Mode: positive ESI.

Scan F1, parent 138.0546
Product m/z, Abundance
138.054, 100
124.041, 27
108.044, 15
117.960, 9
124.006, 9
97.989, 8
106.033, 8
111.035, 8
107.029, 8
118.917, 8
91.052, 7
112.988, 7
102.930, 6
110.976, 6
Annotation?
Best ion formula, uncertain: C7H8NO2+. Elutes at 1.1 min.

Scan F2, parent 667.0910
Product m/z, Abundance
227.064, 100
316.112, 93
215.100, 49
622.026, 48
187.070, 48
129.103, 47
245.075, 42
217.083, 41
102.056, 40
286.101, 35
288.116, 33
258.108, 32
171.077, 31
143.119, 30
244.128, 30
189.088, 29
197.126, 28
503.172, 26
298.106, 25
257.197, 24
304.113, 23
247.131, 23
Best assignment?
Low-mass fragments fit 129.103 C6H13N2O+, 102.056 C4H8NO2+. Elutes at 3.7 min.

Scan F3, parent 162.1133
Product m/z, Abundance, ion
162.112, 100, C7H16NO3+ precursor
103.039, 60, C4H7O3+ (C3H9N lost)
102.092, 44, C5H12NO+ (C2H4O2 lost)
160.134, 28, 
101.062, 10, 
103.098, 7, 
99.043, 6, C5H7O2+ (C2H9NO lost)
116.109, 6, 
145.045, 6, 
104.044, 6, 
120.949, 5, 
102.062, 5, 
102.960, 3, 
Annotation?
Composition C7H16NO3+; not identified further. A better scan would help confirm this. Elutes at 0.3 min.

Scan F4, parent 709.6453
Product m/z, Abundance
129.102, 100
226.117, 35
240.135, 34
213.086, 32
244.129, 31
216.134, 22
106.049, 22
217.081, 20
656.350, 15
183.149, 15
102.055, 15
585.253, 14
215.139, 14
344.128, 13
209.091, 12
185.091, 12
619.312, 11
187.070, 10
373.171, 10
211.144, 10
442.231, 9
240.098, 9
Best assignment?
Low-mass fragments fit 106.049 C3H8NO3+, 102.055 C4H8NO2+. Elutes at 3.7 min.

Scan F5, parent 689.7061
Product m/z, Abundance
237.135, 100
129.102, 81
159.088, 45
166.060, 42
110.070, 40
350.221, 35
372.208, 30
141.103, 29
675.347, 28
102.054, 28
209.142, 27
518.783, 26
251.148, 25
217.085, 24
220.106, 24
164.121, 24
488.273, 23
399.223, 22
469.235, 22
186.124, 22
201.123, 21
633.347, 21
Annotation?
Low-mass fragments fit 110.070 C5H8N3+, 102.054 C4H8NO2+. Elutes at 4.8 min.

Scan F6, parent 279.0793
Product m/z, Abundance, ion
190.033, 100, C10H8NOS+ (C3H7NO2 lost)
148.076, 89, C9H10NO+
146.060, 67, C9H8NO+
132.010, 49, 
173.028, 37, C10H7NS+•
100.022, 34, C4H6NS+
149.078, 33, 
158.056, 29, 
174.080, 25, C10H10N2O+•
193.049, 20, 
134.057, 19, 
192.048, 18, C10H10NOS+ (C3H5NO2 lost)
176.084, 18, 
172.019, 17, C7H8O3S+•
160.079, 16, 
133.058, 16, 
216.066, 15, C12H10NO3+ (CH5NS lost)
109.100, 14, 
130.063, 14, 
157.053, 13, C10H7NO+•
194.934, 12, 
131.048, 12, 
What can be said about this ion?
Tentatively O=C(O)C1CSC(Cc2c[nH]c3ccc(O)cc23)N1 (C13H14N2O3S, [M+H]+). Elutes at 1.1 min.
Possible structures for C13H14N2O3S [M+H]+ (probability): O=C(O)C1CSC(Cc2c[nH]c3ccc(O)cc23)N1 (0.54); other (0.46)

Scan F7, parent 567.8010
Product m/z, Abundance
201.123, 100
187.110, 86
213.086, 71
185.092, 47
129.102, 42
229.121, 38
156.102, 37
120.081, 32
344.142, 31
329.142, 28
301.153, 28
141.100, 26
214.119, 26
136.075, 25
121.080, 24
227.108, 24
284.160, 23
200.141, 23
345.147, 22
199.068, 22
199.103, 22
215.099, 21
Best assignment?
Low-mass fragments fit 156.102 C8H14NO2+, 120.081 C8H10N+. Elutes at 4.5 min.

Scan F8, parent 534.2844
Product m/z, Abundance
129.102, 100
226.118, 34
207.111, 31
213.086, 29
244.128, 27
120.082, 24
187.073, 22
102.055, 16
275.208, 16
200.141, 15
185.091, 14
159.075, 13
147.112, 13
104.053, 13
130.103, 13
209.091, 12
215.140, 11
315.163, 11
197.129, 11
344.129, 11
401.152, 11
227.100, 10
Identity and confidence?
Low-mass fragments fit 159.075 C6H11N2O3+, 147.112 C6H15N2O2+, 120.082 C8H10N+, 102.055 C4H8NO2+. Elutes at 3.8 min.

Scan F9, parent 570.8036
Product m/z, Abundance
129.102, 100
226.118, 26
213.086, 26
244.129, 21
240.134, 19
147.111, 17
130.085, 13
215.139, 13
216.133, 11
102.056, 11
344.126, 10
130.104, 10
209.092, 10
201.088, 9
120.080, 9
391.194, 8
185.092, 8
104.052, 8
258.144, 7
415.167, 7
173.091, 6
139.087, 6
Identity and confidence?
Low-mass fragments fit 173.091 C7H13N2O3+, 139.087 C7H11N2O+, 120.080 C8H10N+, 102.056 C4H8NO2+. Elutes at 3.6 min.

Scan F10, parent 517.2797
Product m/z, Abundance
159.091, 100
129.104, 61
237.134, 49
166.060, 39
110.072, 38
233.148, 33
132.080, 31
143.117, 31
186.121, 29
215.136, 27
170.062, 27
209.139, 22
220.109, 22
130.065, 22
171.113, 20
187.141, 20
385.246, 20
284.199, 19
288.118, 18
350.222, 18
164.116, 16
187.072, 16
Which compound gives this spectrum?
Low-mass fragments fit 159.091 C10H11N2+, 130.065 C9H8N+. Elutes at 4.8 min.

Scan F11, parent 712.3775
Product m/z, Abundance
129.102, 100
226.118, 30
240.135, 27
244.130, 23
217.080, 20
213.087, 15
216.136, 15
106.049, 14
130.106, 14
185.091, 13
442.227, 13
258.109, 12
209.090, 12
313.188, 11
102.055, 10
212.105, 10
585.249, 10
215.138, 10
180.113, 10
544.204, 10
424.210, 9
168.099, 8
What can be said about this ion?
Low-mass fragments fit 106.049 C3H8NO3+, 102.055 C4H8NO2+. Elutes at 3.8 min.

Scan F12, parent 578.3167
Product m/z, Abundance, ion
233.164, 100, C14H21N2O+
261.156, 79, C10H21N4O4+
120.081, 63, C8H10N+
129.103, 61, 
226.153, 47, 
472.273, 42, C21H38N5O7+
173.091, 32, C7H13N2O3+
118.087, 29, C5H12NO2+
189.126, 29, C11H15N3+•
215.100, 28, C4H15N4O6+
314.161, 27, C16H20N5O2+
143.078, 26, 
391.205, 25, 
243.133, 25, C11H19N2O4+
262.159, 22, 
187.107, 20, C8H15N2O3+
390.201, 20, C20H28N3O5+
234.164, 19, 
143.118, 19, C7H15N2O+
145.062, 19, 
110.072, 18, 
227.157, 18, 
Best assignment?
C28H44N5O8+; most likely C28H43N5O8 as [M+H]+. No structure assigned. A better scan would help confirm this. Elutes at 4.1 min.
Possible structures for C28H43N5O8 [M+H]+ (probability): CCC(C)C(NC(=O)C(N)Cc1ccccc1)C(=O)NC(CCC(=O)O)C(=O)NC(C)C(=O)NC(C(=O)O)C(C)C (in silico) (0.06); CC(C)CC(NC(=O)C(N)Cc1ccccc1)C(=O)NC(CCC(=O)O)C(=O)NC(C)C(=O)NC(C(=O)O)C(C)C (in silico) (0.04); other (0.90)

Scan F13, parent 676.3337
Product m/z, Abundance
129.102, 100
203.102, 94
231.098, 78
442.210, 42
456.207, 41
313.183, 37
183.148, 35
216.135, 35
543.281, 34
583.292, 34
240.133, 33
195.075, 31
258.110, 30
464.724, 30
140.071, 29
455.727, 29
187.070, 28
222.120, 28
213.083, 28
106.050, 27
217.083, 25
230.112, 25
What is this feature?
Low-mass fragments fit 140.071 C7H10NO2+, 129.102 C6H13N2O+, 106.050 C3H8NO3+. Elutes at 3.0 min.

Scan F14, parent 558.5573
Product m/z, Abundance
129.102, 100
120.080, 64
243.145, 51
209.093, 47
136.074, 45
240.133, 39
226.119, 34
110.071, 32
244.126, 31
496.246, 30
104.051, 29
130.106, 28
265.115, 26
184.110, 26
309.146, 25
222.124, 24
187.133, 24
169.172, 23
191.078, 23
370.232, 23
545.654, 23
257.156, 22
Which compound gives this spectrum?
Low-mass fragments fit 120.080 C8H10N+. Elutes at 4.8 min.

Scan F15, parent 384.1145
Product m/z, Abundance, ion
252.072, 100, C9H10N5O4+
136.061, 24, C5H6N5+ protonated adenine
234.063, 22, C9H8N5O3+
162.075, 19, C6H12NO4+
206.069, 16, C10H10N2O3+•
192.052, 13, C7H6N5O2+
253.073, 10, 
137.045, 10, 
148.064, 8, 
188.056, 8, C8H6N5O+
152.054, 7, C4H10NO5+
311.959, 7, 
331.224, 7, 
313.204, 7, 
181.979, 6, 
303.156, 6, 
136.931, 6, 
167.975, 6, 
384.111, 6, C14H18N5O8+ precursor
296.191, 6, 
180.095, 5, 
129.105, 5, 
Identity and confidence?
Likely S-N6-succinyladenosine, O=C(O)CC(Nc1ncnc2c1ncn2C1OC(CO)C(O)C1O)C(=O)O (C14H17N5O8, [M+H]+). Elutes at 0.6 min.
Possible structures for C14H17N5O8 [M+H]+ (probability): S-N6-succinyladenosine, O=C(O)CC(Nc1ncnc2c1ncn2C1OC(CO)C(O)C1O)C(=O)O (0.82); other (0.18)

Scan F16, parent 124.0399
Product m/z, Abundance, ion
124.039, 100, C6H6NO2+ precursor
106.028, 11, C6H4NO+ (H2O lost)
97.137, 5, 
122.025, 4, 
102.942, 3, 
107.037, 3, C6H5NO+•
What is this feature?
Best ion formula, uncertain: C6H6NO2+. Elutes at 0.3 min.
Possible structures for C6H5NO2 [M+H]+ (probability): 4-nitrosophenol, O=Nc1ccc(O)cc1 (0.26); other (0.74)

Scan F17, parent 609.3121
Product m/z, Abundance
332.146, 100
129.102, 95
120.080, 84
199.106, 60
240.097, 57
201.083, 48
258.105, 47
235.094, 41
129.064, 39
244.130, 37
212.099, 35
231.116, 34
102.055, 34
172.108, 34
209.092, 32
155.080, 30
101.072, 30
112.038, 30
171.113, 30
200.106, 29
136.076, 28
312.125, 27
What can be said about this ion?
Low-mass fragments fit 136.076 C8H10NO+, 120.080 C8H10N+, 102.055 C4H8NO2+, 101.072 C4H9N2O+. Elutes at 4.3 min.

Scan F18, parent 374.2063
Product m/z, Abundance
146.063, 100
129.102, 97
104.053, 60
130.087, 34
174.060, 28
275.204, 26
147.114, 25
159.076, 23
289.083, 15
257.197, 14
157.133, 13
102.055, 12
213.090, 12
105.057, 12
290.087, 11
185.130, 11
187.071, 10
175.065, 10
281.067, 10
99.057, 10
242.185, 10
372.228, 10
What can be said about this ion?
Low-mass fragments fit 159.076 C6H11N2O3+, 130.087 C6H12NO2+, 102.055 C4H8NO2+. Elutes at 2.9 min.

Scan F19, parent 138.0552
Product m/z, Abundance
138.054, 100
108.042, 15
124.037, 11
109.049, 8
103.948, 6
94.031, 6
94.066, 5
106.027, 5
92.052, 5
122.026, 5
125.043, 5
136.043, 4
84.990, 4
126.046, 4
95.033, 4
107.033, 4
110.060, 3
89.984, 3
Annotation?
Best ion formula, uncertain: C7H8NO2+. Elutes at 1.1 min.

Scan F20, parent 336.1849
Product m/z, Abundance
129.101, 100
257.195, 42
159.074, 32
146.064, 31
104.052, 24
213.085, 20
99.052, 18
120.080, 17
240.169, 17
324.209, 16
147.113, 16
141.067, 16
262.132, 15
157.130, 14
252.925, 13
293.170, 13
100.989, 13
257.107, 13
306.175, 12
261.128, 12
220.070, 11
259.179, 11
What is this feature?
Mass differences fit CH2O to 306.175. Low-mass fragments fit 120.080 C8H10N+. Elutes at 3.5 min.

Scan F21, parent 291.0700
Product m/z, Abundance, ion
159.027, 100, C5H4N4NaO+
162.084, 17, 
145.038, 10, C6H6N2NaO+
160.030, 10, 
130.050, 9, C5H8NO3+
186.986, 9, 
95.053, 8, 
237.031, 8, 
196.065, 8, 
233.147, 8, 
112.055, 7, 
250.954, 7, 
224.927, 7, 
137.046, 7, C5H5N4O+
108.011, 7, 
230.119, 7, 
177.034, 7, 
195.076, 7, C9H11N2O3+ (CHN2NaO2 lost)
163.970, 7, 
210.095, 7, 
253.172, 7, 
139.097, 7, C6H11N4+
What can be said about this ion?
[M+Na]+ of C10H12N4O5; a weak lead is Inosine, O=c1nc[nH]c2c1ncn2C1OC(CO)C(O)C1O or something close to it. Another ion of the same compound would help confirm this. Elutes at 0.4 min.

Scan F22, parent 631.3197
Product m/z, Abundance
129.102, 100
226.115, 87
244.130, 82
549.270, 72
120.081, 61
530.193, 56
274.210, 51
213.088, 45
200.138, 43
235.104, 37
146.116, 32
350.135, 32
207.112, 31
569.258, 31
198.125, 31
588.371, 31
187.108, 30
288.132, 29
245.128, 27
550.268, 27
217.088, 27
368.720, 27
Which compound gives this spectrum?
Low-mass fragments fit 120.081 C8H10N+. Elutes at 4.7 min.

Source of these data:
Source: Mus musculus
Mass spectrometer: maXis
Preparation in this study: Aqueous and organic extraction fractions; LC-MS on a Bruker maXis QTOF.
Extract: aqueous
Study: Mouse dataset
Accession: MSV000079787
